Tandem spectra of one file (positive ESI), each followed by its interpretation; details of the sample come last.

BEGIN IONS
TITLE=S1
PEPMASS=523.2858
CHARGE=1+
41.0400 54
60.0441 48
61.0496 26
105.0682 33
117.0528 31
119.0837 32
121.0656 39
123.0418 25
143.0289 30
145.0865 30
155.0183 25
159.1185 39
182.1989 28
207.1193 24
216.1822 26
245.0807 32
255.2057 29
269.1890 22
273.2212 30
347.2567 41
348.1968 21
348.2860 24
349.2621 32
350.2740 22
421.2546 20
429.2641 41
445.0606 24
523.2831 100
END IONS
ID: Ion formula probably C26H44NaO9+. This scan alone may not settle the call. RT = 651 s Collision energy 20.

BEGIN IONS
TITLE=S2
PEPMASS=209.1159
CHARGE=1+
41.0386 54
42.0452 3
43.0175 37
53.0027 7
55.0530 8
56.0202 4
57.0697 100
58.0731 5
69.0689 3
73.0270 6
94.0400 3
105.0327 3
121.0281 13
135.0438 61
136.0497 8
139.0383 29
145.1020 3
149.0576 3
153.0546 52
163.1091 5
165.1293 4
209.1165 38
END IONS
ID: Ion C12H17O3+, likely [M+H]+ of C12H16O3; structure open. Confidence 0.72. RT = 651 s Collision energy 20.
Peak formulas, by exact mass: 209.1165: precursor; 153.0546: C8H9O3+ (loss of C4H8); 139.0383: C7H7O3+ (loss of C5H10); 135.0438: C8H7O2+ (loss of C4H10O); 121.0281: C7H5O2+ (loss of C5H12O); 57.0697: C4H9+; 53.0027: C3HO+; 43.0175: C2H3O+; 41.0386: C3H5+

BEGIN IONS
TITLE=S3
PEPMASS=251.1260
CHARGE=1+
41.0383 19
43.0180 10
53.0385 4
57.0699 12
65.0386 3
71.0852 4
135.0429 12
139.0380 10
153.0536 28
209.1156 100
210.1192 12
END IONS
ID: Ion formula probably C14H19O4+. The call may need more than this one scan. Confidence 0.58. RT = 651 s Collision energy 20.
Peak formulas, by exact mass: 209.1156: C12H17O3+ (loss of C2H2O); 153.0536: C8H9O3+ (loss of C6H10O); 139.0380: C7H7O3+; 135.0429: C8H7O2+; 71.0852: C5H11+; 57.0699: C4H9+; 43.0180: C2H3O+; 41.0383: C3H5+

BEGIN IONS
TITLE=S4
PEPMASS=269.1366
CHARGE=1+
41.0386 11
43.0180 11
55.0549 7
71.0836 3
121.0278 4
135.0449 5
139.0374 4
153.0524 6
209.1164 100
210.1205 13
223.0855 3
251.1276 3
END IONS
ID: Ion formula probably C14H21O5+. Confidence 0.61. RT = 652 s Collision energy 20.
Possible structures for C14H20O5 [M+H]+ (probability): CCCCCc1oc(CCC(=O)O)c(C(=O)O)c1C: 48%; not listed: 52%
Peak formulas, by exact mass: 209.1164: C12H17O3+ (loss of C2H4O2); 121.0278: C7H5O2+; 55.0549: C4H7+; 43.0180: C2H3O+; 41.0386: C3H5+

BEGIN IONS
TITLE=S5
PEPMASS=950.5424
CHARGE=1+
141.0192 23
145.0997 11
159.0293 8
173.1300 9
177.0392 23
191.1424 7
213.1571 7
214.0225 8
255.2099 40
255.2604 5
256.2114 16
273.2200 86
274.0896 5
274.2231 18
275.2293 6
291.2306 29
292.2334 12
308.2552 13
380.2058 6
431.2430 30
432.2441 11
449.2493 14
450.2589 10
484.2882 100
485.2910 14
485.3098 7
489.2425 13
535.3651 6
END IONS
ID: Tentatively Androsterone glucuronide, CC12CCC3C(CCC4CC(OC5OC(C(=O)O)C(O)C(O)C5O)CCC43C)C1CCC2=O or a related isomer (C25H38O8, [2M+NH4]+). Class: Steroids and steroid derivatives. Another ion of the same compound would help confirm this. Confidence 0.52. RT = 652 s Collision energy 20.
Peak formulas, by exact mass: 489.2425: C37H31N+•; 485.3098: C26H45O8+; 484.2882: C25H42NO8+; 431.2430: C28H33NO3+•; 380.2058: C20H30NO6+; 291.2306: C19H31O2+; 273.2200: C19H29O+; 255.2099: C19H27+; 191.1424: C13H19O+; 177.0392: C6H9O6+; 145.0997: C11H13+

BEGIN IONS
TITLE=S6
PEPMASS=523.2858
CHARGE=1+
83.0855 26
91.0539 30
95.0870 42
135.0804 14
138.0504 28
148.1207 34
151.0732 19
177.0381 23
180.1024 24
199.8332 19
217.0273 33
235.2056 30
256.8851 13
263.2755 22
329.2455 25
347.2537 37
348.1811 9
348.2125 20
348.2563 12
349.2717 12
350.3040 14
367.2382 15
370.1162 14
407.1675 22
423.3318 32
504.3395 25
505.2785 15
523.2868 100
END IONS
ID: Ion formula probably C26H44NaO9+. RT = 652 s Collision energy 20.

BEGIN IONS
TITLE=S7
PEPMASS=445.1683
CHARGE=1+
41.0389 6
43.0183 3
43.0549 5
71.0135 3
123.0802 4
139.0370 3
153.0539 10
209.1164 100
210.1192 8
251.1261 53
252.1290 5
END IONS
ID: Low-mass fragments fit 153.0539 C8H9O3+, 41.0389 C3H5+. RT = 652 s Collision energy 20.

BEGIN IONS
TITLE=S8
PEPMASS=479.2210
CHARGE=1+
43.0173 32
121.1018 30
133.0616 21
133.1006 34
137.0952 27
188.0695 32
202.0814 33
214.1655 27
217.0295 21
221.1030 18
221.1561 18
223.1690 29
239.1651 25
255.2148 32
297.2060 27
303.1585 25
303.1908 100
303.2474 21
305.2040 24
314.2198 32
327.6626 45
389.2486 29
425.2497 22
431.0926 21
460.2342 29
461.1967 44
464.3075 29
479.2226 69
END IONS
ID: Composition C20H35N2O11+; not identified further. Another ion of the same compound would help confirm this. RT = 652 s Collision energy 20.

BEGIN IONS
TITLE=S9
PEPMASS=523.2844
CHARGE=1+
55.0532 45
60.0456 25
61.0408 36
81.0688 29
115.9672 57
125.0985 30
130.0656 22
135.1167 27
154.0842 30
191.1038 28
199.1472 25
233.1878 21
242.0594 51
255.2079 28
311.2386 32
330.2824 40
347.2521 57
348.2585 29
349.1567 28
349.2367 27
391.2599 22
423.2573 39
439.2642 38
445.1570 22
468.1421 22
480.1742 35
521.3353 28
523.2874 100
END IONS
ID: Ion formula probably C26H44NaO9+. This scan alone may not settle the call. RT = 653 s Collision energy 20.

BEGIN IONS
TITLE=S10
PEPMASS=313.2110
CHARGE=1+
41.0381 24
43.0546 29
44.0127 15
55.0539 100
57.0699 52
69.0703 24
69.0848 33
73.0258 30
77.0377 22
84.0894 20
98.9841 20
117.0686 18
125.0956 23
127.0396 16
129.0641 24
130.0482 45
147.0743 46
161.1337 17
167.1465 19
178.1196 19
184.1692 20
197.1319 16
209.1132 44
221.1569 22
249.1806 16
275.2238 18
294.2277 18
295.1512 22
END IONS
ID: Ion formula probably C19H30NaO2+. Another ion of the same compound would help confirm this. RT = 653 s Collision energy 20.

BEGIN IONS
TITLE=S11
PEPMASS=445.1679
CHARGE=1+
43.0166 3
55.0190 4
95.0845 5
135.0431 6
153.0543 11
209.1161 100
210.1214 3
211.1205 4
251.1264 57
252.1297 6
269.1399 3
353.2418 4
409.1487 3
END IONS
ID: Ion C20H29O11+, likely [M+H]+ of C20H28O11; structure open. Confidence 0.86. RT = 653 s Collision energy 20.
Possible structures for C20H28O11 [M+H]+ (probability): CCCCCc1oc(CCC(=O)OC2OC(C(=O)O)C(O)C(O)C2O)c(C(=O)O)c1C (in silico): 11%; not listed: 89%
Peak formulas, by exact mass: 251.1264: C14H19O4+; 209.1161: C12H17O3+; 153.0543: C8H9O3+; 135.0431: C8H7O2+; 95.0845: C7H11+

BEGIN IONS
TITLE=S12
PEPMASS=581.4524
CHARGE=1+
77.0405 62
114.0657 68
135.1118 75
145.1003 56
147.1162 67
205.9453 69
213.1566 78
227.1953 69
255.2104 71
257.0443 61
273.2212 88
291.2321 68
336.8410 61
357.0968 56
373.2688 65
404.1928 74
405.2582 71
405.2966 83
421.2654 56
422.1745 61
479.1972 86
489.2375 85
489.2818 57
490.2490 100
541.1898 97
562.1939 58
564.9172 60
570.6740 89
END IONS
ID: Possibly a dimer of the ion at 291.2321. Low-mass fragments fit 147.1162 C11H15+, 145.1003 C11H13+, 135.1118 C5H15N2O2+, 114.0657 C4H8N3O+. RT = 654 s Collision energy 20.

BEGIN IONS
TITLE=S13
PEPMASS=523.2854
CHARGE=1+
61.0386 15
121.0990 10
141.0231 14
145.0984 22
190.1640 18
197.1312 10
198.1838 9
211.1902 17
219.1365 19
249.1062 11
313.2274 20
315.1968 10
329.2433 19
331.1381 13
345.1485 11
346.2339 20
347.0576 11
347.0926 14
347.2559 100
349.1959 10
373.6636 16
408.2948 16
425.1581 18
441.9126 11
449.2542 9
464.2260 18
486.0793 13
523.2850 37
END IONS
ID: Ion formula probably C26H44NaO9+. Confidence 0.70. RT = 654 s Collision energy 20.
Peak formulas, by exact mass: 523.2850: precursor; 349.1959: C18H30NaO5+; 347.2559: C22H35O3+; 331.1381: C15H23O8+; 329.2433: C20H34NaO2+; 219.1365: C14H19O2+; 197.1312: C15H17+

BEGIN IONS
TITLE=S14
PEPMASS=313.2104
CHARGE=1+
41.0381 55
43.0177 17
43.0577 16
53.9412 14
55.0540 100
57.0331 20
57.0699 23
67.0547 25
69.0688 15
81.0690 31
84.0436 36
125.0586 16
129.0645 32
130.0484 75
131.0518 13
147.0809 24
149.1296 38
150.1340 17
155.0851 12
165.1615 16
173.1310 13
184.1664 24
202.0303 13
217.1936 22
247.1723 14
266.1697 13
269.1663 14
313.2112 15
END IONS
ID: Ion C16H29N2O4+, likely [M+H]+ of C16H28N2O4; structure open. Confidence 0.77. RT = 654 s Collision energy 20.
Peak formulas, by exact mass: 313.2112: precursor; 173.1310: C13H17+; 155.0851: C12H11+; 130.0484: C5H8NO3+; 129.0645: C5H9N2O2+; 125.0586: C7H9O2+; 84.0436: C4H6NO+; 81.0690: C6H9+; 69.0688: C5H9+; 67.0547: C5H7+; 57.0699: C4H9+; 57.0331: C3H5O+; 55.0540: C4H7+; 43.0177: C2H3O+; 41.0381: C3H5+

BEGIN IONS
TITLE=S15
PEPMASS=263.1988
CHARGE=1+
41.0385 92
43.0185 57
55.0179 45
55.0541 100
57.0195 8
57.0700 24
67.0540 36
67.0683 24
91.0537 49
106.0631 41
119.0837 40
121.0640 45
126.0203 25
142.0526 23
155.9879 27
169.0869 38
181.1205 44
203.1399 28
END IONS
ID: Ion formula probably C17H27O2+. This scan alone may not settle the call. Confidence 0.80. RT = 654 s Collision energy 20.
Peak formulas, by exact mass: 121.0640: C8H9O+; 91.0537: C7H7+; 67.0540: C5H7+; 57.0700: C4H9+; 55.0541: C4H7+; 55.0179: C3H3O+; 43.0185: C2H3O+; 41.0385: C3H5+

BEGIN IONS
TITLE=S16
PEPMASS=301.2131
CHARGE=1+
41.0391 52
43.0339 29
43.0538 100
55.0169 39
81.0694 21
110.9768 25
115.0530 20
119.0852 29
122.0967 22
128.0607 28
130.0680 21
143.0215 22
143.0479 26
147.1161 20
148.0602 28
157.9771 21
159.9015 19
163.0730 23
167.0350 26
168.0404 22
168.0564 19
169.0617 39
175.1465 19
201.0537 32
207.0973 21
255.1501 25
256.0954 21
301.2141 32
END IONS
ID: Low-mass fragments fit 148.0602 C5H10NO4+, 147.1161 C11H15+, 119.0852 C9H11+, 81.0694 C6H9+, 43.0538 C3H7+. RT = 654 s Collision energy 20.

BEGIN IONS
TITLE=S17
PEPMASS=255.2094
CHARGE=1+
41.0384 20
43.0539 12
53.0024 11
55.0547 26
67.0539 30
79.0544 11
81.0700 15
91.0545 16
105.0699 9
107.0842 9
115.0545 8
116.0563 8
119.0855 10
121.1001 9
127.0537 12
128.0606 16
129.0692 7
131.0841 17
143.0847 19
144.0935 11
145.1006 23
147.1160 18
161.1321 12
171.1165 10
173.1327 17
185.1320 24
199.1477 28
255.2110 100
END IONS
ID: Ion C19H27+, likely [M+H-H2O]+ of C19H28O; structure open. Another ion of the same compound would help confirm this. Confidence 0.73. RT = 654 s Collision energy 20.
Peak formulas, by exact mass: 255.2110: precursor; 199.1477: C15H19+ (loss of C4H8); 185.1320: C14H17+ (loss of C5H10); 173.1327: C13H17+ (loss of C6H10); 171.1165: C13H15+ (loss of C6H12); 161.1321: C12H17+ (loss of C7H10); 147.1160: C11H15+; 145.1006: C11H13+; 144.0935: C11H12+•; 143.0847: C11H11+; 131.0841: C10H11+; 129.0692: C10H9+; 128.0606: C10H8+•; 127.0537: C10H7+; 121.1001: C9H13+; 119.0855: C9H11+; 115.0545: C9H7+; 107.0842: C8H11+; 105.0699: C8H9+; 91.0545: C7H7+; 81.0700: C6H9+; 79.0544: C6H7+; 67.0539: C5H7+; 55.0547: C4H7+; 43.0539: C3H7+; 41.0384: C3H5+

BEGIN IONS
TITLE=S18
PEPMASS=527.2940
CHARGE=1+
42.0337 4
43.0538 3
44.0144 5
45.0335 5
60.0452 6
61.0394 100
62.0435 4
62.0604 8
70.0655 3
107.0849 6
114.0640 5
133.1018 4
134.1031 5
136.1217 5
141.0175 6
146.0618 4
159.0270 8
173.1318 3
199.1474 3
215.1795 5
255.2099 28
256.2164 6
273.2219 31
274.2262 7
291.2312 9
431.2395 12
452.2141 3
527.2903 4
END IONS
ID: Low-mass fragments fit 107.0849 C8H11+, 45.0335 C2H5O+. RT = 655 s Collision energy 20.

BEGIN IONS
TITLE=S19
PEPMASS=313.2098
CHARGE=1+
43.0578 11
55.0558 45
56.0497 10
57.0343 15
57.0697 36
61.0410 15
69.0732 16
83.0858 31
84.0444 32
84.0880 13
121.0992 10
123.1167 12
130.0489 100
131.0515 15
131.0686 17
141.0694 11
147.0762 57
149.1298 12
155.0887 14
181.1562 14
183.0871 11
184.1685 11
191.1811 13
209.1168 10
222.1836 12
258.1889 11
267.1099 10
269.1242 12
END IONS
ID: Ion formula probably C16H29N2O4+. This scan alone may not settle the call. Confidence 0.72. RT = 655 s Collision energy 20.
Peak formulas, by exact mass: 222.1836: C14H24NO+ (loss of C2H5NO3); 209.1168: C12H17O3+; 184.1685: C11H22NO+; 147.0762: C5H11N2O3+; 141.0694: C11H9+; 130.0489: C5H8NO3+; 123.1167: C9H15+; 84.0444: C4H6NO+; 83.0858: C6H11+; 57.0697: C4H9+; 57.0343: C3H5O+; 56.0497: C3H6N+

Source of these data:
Organism or sample type: Homo sapiens
Instrument: Bruker TIMS tof MS
Extract: FASP residue (concentrate)
Material: urine
Run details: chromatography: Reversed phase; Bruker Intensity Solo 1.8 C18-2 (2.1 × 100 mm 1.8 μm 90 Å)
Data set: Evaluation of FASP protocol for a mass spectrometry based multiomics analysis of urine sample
